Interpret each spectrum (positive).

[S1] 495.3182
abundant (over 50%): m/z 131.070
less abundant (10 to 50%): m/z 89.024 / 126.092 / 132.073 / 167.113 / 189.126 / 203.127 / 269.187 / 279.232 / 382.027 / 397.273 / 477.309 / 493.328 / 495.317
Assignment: Tentative composition C28H44N2NaO4+. This ion alone may not settle the call. tR 274 s.
Fragment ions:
- 495.317 C28H44N2NaO4+ (precursor)
- 477.309 C28H42N2NaO3+ loss of H2O
- 397.273 C26H37O3+ loss of C2H7N2NaO
- 279.232 C18H31O2+
- 269.187 C17H26NaO+
- 203.127 C10H19O4+
- 131.070 C6H11O3+
- 89.024 C3H5O3+

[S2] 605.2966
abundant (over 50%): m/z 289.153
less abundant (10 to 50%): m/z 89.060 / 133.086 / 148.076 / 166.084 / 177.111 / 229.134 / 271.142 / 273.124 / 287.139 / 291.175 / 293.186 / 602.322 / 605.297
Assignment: Tentative composition C33H41N4O7+. tR 277 s.
Fragment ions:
- 605.297 C33H41N4O7+ (precursor)
- 293.186 C16H25N2O3+
- 291.175 C21H23O+
- 289.153 C16H21N2O3+
- 287.139 C16H19N2O3+
- 273.124 C15H17N2O3+
- 271.142 C13H21NO5+•
- 229.134 C14H17N2O+
- 166.084 C7H10N4O+•
- 148.076 C9H10NO+

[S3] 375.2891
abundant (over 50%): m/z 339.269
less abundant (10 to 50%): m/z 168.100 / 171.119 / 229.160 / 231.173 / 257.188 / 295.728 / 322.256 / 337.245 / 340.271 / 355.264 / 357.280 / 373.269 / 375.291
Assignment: The ion is C24H39O3+. tR 277 s.

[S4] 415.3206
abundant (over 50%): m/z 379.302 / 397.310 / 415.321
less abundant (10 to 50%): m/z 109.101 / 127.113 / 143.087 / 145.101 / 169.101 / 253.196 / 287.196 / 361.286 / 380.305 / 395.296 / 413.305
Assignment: The ion is C27H43O3+. tR 279 s.

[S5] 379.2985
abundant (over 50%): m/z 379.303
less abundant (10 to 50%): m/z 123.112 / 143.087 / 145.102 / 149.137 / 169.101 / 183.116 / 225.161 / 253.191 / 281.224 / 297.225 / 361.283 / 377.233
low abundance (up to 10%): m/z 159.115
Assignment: Fragments with one fitting formula: 169.101 C13H13+. tR 279 s.

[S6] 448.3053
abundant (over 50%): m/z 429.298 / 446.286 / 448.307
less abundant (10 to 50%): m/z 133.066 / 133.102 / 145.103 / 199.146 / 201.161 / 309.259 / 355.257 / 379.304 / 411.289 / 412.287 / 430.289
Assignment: Tentative composition C26H42NO5+. Much of the strong signal is not assigned to this ion. tR 281 s.

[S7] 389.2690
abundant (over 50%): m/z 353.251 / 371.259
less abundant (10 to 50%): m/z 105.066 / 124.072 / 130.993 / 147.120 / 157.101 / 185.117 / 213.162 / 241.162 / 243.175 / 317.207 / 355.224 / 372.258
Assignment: The ion is C24H37O4+. tR 281 s.

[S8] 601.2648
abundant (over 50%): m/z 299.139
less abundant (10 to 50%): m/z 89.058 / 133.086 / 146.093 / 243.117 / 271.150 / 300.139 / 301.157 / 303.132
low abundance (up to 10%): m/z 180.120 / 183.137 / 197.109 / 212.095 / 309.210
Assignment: Tentative composition C33H37N4O7+. tR 281 s.
Fragment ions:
- 303.132 C13H21NO7+•
- 300.139 C21H18NO+
- 299.139 C17H19N2O3+
- 271.150 C9H23N2O7+
- 243.117 C19H15+
- 183.137 C11H19O2+
- 146.093 C5H12N3O2+

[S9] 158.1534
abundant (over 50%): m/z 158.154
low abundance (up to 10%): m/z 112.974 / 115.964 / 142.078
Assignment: Tentative composition C9H20NO+. A better scan would help confirm this. tR 283 s.

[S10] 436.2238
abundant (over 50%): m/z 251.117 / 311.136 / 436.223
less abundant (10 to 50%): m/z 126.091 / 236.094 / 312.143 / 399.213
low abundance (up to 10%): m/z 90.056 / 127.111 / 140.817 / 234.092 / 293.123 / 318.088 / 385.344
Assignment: Tentative composition C25H30N3O4+. A better scan would help confirm this. tR 285 s.

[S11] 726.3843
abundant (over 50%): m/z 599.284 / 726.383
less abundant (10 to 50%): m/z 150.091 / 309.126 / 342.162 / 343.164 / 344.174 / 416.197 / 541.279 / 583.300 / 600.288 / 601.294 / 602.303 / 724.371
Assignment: Fragments with one fitting formula: 150.091 C9H12NO+. tR 286 s.

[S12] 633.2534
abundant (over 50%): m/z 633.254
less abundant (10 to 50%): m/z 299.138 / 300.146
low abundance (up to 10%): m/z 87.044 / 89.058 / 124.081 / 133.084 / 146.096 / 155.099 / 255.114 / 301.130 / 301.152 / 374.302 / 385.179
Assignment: Fragments with one fitting formula: 146.096 C10H12N+, 87.044 C4H7O2+. tR 290 s.

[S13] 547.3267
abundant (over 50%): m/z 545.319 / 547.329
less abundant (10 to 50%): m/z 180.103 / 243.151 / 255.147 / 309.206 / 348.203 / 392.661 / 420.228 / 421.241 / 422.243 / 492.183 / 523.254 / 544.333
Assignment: Tentative composition C32H43N4O4+. A better scan would help confirm this. tR 290 s.

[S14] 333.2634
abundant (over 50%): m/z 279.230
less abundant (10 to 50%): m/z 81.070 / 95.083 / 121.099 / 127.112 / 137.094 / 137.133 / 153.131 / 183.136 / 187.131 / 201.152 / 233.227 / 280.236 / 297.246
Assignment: C18H37O5+; most likely C18H36O5 as [M+H]+. No structure assigned. tR 295 s.

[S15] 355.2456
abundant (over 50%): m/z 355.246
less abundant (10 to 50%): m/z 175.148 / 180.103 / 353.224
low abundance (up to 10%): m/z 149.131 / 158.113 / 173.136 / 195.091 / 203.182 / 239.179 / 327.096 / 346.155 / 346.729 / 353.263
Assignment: Tentative composition C18H36NaO5+. This ion alone may not settle the call. tR 296 s.

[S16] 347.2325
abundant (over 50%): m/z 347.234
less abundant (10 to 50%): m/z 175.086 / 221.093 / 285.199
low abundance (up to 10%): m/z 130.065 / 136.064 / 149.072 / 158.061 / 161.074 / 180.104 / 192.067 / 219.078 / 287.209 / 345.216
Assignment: Tentative composition C20H31N2O3+. tR 297 s.

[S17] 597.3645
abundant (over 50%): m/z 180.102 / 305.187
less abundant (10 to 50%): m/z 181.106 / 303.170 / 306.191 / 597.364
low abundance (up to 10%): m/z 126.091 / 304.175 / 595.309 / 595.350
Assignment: Likely Stercobilinogen, CCC1C(=O)NC(Cc2[nH]c(Cc3[nH]c(CC4NC(=O)C(C)C4CC)c(C)c3CCC(=O)O)c(CCC(=O)O)c2C)C1C (C33H48N4O6, [M+H]+). tR 297 s.
Structure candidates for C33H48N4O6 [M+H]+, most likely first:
- Stercobilinogen, CCC1C(=O)NC(Cc2[nH]c(Cc3[nH]c(CC4NC(=O)C(C)C4CC)c(C)c3CCC(=O)O)c(CCC(=O)O)c2C)C1C, p=72%
- not listed, p=28%
Fragment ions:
- 597.364 C33H49N4O6+ (precursor)
- 305.187 C17H25N2O3+
- 303.170 C17H23N2O3+
- 180.102 C10H14NO2+

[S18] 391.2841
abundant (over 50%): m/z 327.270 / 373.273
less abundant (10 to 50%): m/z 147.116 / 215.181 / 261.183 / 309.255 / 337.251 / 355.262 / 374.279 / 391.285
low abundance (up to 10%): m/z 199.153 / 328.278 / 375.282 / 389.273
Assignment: [M+H]+ of C24H38O4; best candidate, uncertain: 12-Ketolithocholic acid, CC(CCC(=O)O)C1CCC2C3CCC4CC(O)CCC4(C)C3CC(=O)C12C. tR 298 s.
Structure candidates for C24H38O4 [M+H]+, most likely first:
- 12-Ketolithocholic acid, CC(CCC(=O)O)C1CCC2C3CCC4CC(O)CCC4(C)C3CC(=O)C12C, p=55%
- CC(CCC(=O)O)C1CCC2C3CCC4CCCCC4(C)C3C(=O)C(O)C12C, p=7%
- 3beta-Hydroxy-11-oxo-5beta-cholan-24-oic Acid, CC(CCC(=O)O)C1CCC2C3CCC4CC(O)CCC4(C)C3C(=O)CC12C, p=4%
- 3a,7k-chenodeoxy-cholic-acid, CC(CCC(=O)O)C1CCC2C3C(=O)CC4CC(O)CCC4(C)C3CCC12C, p=4%
- 7beta-Hydroxy-12-oxo-5beta-cholan-24-oic Acid, CC(CCC(=O)O)C1CCC2C3C(O)CC4CCCCC4(C)C3CC(=O)C12C, p=4%
- not listed, p=26%
Fragment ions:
- 391.285 C24H39O4+ (precursor)
- 374.279 C24H38O3+•
- 373.273 C24H37O3+ loss of H2O
- 355.262 C24H35O2+ loss of 2 H2O
- 337.251 C24H33O+ loss of 3 H2O
- 261.183 C17H25O2+ loss of C7H14O2
- 147.116 C11H15+

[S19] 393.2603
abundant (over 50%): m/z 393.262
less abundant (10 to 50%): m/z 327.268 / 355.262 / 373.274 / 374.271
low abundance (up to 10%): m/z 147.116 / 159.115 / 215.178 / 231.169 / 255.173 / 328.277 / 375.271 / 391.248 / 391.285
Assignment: Fragments with one fitting formula: 147.116 C11H15+. tR 299 s.

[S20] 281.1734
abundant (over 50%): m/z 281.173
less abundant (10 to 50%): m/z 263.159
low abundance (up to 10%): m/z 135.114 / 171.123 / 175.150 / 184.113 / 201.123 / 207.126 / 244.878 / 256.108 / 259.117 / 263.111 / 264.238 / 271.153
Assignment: Tentative composition C14H26NaO4+. A better scan would help confirm this. tR 300 s.

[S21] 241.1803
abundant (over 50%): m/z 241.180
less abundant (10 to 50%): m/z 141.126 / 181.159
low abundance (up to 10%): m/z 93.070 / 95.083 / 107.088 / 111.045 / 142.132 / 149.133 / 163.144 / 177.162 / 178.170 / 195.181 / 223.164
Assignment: The ion is C14H25O3+. A better scan would help confirm this. tR 301 s.
Fragment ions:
- 241.180 C14H25O3+ (precursor)
- 149.133 C11H17+ loss of C3H8O3
- 141.126 C9H17O+ loss of C5H8O2
- 111.045 C6H7O2+ loss of C8H18O
- 93.070 C7H9+ loss of C7H16O3

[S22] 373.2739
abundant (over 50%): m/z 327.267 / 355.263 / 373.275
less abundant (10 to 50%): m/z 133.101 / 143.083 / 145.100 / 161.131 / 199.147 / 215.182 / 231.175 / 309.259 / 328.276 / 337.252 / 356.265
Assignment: Neutral losses: H2O to 355.263, 2 H2O to 337.252, CH2O2 to 327.267. Tentative formulas, best first: C24H37O3+, score 0.94. If C24H37O3+: assigned ions: 355.263 C24H35O2+, 337.252 C24H33O+, 327.267 C23H35O+, 231.175 C16H23O+, 199.147 C15H19+, 145.100 C11H13+, 133.101 C10H13+. tR 302 s.

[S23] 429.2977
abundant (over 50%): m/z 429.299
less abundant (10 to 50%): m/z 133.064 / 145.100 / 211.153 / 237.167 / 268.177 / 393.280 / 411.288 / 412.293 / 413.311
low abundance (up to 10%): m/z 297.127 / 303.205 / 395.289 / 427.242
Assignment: Tentative composition C25H42NaO4+. tR 304 s.

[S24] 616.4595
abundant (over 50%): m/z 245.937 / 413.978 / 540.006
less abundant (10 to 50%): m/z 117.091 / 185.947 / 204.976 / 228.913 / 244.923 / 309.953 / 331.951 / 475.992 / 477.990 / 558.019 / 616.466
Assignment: Tentative composition C30H66NO11+. A better scan would help confirm this. Much of the strong signal is not assigned to this ion. tR 307 s.

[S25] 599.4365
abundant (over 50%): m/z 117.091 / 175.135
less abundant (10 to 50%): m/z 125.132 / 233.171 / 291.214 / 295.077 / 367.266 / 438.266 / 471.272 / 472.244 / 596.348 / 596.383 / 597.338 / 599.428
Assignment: [M+H]+ of C30H62O11; best candidate, uncertain: PPG (10), CC(O)COC(C)COC(C)COC(C)COC(C)COC(C)COC(C)COC(C)COC(C)COC(C)CO. Much of the strong signal is not assigned to this ion. tR 307 s.

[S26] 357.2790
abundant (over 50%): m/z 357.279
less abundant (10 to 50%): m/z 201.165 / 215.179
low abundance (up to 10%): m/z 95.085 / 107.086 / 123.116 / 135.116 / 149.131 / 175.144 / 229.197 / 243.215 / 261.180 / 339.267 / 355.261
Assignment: The ion is C24H37O2+. tR 309 s.

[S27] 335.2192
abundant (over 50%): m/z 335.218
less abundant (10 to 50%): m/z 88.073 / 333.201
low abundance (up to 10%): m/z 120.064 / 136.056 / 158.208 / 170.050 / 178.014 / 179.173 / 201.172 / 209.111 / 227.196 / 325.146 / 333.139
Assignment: Tentative composition C18H32NaO4+. A better scan would help confirm this. tR 310 s.

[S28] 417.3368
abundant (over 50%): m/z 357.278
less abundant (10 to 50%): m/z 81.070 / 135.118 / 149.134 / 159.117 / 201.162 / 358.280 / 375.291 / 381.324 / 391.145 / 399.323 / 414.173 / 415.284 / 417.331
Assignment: The ion is C27H45O3+. tR 310 s.

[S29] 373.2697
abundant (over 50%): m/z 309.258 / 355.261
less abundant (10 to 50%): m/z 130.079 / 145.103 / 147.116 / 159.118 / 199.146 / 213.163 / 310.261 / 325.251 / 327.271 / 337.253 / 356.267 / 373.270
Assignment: Tentative composition C19H37N2O5+. tR 314 s.

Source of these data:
Organism or sample type: Homo sapiens
MS platform: maXis
Study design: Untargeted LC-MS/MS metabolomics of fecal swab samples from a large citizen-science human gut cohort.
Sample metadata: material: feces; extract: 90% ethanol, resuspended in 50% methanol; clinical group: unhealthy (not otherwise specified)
Project: AmericanGut3K dataset
Accession: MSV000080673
